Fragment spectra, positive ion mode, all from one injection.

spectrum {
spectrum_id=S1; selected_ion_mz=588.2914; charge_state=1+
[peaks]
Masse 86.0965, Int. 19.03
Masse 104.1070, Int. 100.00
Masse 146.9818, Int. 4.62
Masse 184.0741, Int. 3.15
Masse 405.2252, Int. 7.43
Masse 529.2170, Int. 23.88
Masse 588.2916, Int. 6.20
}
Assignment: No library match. Ranked ion formulas (unconfirmed): C30H42N3O9+, score 0.09. Neutral losses: C3H9N to 529.2170. Small ions: 104.1070 C5H14NO+, 86.0965 C5H12N+. Observed at 4.2 min.

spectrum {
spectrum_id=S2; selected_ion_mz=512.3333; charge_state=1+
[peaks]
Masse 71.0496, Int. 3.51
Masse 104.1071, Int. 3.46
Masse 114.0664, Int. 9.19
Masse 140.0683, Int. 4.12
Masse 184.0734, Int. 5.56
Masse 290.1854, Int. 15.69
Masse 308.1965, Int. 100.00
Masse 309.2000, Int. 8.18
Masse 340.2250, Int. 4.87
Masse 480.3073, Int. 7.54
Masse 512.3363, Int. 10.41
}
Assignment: Best ion formula, uncertain: C24H51NO8P+. This spectrum alone may not be enough to confirm it. Observed at 4.3 min.

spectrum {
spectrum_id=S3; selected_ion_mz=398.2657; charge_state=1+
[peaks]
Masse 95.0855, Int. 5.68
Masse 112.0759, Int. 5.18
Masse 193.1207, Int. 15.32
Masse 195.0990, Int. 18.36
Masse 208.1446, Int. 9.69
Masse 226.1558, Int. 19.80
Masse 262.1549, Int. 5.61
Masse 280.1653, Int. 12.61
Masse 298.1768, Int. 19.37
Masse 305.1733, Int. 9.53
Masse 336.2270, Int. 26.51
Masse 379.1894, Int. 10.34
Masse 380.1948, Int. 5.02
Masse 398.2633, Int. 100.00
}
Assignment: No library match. No confident formula. Small ions: 112.0759 C6H10NO+, 95.0855 C7H11+. Observed at 4.3 min.

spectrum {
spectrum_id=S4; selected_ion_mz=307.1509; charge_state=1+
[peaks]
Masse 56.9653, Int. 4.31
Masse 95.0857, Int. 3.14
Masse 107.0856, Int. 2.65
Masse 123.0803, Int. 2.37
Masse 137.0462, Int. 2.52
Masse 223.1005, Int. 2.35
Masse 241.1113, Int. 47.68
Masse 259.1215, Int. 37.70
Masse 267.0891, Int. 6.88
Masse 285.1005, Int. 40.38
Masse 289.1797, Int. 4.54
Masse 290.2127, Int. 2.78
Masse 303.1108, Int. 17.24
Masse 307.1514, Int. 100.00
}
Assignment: Best ion formula, uncertain: C15H24NaO5+. This spectrum alone may not be enough to confirm it. Some main peaks are unassigned, so the spectrum may be mixed. Observed at 4.3 min.

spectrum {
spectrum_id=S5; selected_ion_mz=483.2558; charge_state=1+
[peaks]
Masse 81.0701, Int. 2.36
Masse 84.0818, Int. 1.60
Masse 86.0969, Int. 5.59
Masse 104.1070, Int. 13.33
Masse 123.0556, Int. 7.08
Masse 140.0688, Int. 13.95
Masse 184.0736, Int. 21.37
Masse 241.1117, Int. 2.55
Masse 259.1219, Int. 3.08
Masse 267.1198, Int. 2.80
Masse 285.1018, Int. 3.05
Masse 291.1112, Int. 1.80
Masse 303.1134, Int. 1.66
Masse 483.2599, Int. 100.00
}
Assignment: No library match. No confident formula. Small ions: 123.0556 C6H7N2O+, 104.1070 C5H14NO+, 86.0969 C5H12N+, 81.0701 C6H9+. Observed at 4.3 min.

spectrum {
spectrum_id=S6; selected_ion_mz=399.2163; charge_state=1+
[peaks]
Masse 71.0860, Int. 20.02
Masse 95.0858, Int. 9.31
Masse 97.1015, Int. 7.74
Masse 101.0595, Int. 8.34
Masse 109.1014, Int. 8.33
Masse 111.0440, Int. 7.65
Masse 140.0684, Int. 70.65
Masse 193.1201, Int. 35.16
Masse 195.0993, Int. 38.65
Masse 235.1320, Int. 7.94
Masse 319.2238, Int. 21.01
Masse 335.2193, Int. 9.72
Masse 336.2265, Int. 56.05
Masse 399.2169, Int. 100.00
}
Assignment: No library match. No confident formula. Small ions: 109.1014 C8H13+, 97.1015 C7H13+, 95.0858 C7H11+, 71.0860 C5H11+. Observed at 4.3 min.

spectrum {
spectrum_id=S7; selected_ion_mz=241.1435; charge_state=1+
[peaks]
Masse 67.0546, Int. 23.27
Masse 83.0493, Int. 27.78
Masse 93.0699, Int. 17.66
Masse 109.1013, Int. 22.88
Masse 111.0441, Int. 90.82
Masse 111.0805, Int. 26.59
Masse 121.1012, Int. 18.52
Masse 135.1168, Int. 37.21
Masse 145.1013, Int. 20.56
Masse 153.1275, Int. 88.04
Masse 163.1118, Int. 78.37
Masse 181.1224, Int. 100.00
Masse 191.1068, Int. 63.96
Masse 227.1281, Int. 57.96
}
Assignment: Likely formula C13H20O4 ([M+H]+, ion C13H21O4+). Observed at 4.3 min.
Structure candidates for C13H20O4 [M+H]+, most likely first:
methyl 7-(3-hydroxy-5-oxocyclopenten-1-yl)heptanoate, COC(=O)CCCCCCC1=CC(O)CC1=O: 0.09
methyl 7-(2,5-dioxocyclopentyl)heptanoate, COC(=O)CCCCCCC1C(=O)CCC1=O: 0.09
methyl 7-(2-methyl-5-oxo-2H-furan-4-yl)heptanoate, COC(=O)CCCCCCC1=CC(C)OC1=O: 0.04
methyl 7-(4-hydroxy-5-oxocyclopenten-1-yl)heptanoate, COC(=O)CCCCCCC1=CCC(O)C1=O: 0.04
other: 0.74
Peaks:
67.0546 = C5H7+ (C8H14O4 lost)
83.0493 = C5H7O+ (C8H14O3 lost)
93.0699 = C7H9+ (C6H12O4 lost)
109.1013 = C8H13+ (C5H8O4 lost)
111.0441 = C6H7O2+ (C7H14O2 lost)
111.0805 = C7H11O+ (C6H10O3 lost)
121.1012 = C9H13+ (C4H8O4 lost)
135.1168 = C10H15+ (C3H6O4 lost)
145.1013 = C11H13+ (C2H8O4 lost)
153.1275 = C10H17O+ (C3H4O3 lost)
163.1118 = C11H15O+ (C2H6O3 lost)
181.1224 = C11H17O2+ (C2H4O2 lost)
191.1068 = C12H15O2+ (CH6O2 lost)
227.1281 = C12H19O4+ (CH2 lost)

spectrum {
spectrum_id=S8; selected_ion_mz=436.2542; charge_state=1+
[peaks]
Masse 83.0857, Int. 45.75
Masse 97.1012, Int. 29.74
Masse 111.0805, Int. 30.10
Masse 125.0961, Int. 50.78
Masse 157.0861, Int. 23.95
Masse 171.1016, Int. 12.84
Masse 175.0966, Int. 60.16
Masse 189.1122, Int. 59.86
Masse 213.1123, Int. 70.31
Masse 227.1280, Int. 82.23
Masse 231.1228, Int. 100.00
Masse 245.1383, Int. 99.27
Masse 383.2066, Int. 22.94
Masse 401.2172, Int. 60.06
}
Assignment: Best ion formula, uncertain: C20H38NO9+. Observed at 4.3 min.
Peaks:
83.0857 = C6H11+
97.1012 = C7H13+
111.0805 = C7H11O+
125.0961 = C8H13O+
157.0861 = C8H13O3+
171.1016 = C9H15O3+
175.0966 = C8H15O4+
189.1122 = C9H17O4+
213.1123 = C11H17O4+
227.1280 = C12H19O4+
231.1228 = C11H19O5+
245.1383 = C12H21O5+ (C8H17NO4 lost)
383.2066 = C20H31O7+ (2 H2O + NH3 lost)
401.2172 = C20H33O8+ (H2O + NH3 lost)
